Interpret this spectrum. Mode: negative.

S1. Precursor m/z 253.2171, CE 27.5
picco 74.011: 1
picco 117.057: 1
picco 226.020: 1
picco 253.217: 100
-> The ion is C16H29O2-.

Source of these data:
Species named by the depositors: Oryza sativa
Instrument: Q Exactive
Dataset: Reference metabolome of Oryza sativa, several tissues, redundant spectra removed
